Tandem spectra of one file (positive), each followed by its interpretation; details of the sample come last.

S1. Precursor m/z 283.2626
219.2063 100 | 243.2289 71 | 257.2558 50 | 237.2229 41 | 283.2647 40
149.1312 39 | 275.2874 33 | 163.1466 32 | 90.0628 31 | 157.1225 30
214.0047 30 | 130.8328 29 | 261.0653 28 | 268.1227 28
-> Best ion formula, uncertain: C18H35O2+. A better scan would help confirm this. Much of the strong signal is not assigned to this ion. RT = 1.0 min

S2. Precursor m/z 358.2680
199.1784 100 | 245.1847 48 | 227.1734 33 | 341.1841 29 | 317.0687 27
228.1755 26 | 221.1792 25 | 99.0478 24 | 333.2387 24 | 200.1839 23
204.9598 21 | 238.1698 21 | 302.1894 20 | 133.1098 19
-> Best ion formula, uncertain: C18H36N3O4+. RT = 3.2 min

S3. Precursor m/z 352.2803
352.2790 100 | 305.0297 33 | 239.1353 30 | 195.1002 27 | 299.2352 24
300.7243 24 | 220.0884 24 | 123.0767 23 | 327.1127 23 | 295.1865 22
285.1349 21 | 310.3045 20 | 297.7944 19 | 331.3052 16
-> Best ion formula, uncertain: C19H39NNaO3+. This ion alone may not settle the call. RT = 5.3 min

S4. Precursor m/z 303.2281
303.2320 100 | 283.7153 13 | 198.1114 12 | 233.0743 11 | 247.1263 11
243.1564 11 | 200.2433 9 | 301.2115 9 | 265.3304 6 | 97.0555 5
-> Best ion formula, uncertain: C18H32NaO2+. This ion alone may not settle the call. RT = 7.7 min

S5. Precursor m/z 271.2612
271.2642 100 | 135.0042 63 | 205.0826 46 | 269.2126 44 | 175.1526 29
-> Best ion formula, uncertain: C17H35O2+. A better scan would help confirm this. Much of the strong signal is not assigned to this ion. RT = 8.1 min

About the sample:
Species: Homo sapiens
Mass spectrometer: maXis
Preparation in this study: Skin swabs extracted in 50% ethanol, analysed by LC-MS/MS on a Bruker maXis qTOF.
Sample metadata: material: facial skin swab; time: day 1
Project: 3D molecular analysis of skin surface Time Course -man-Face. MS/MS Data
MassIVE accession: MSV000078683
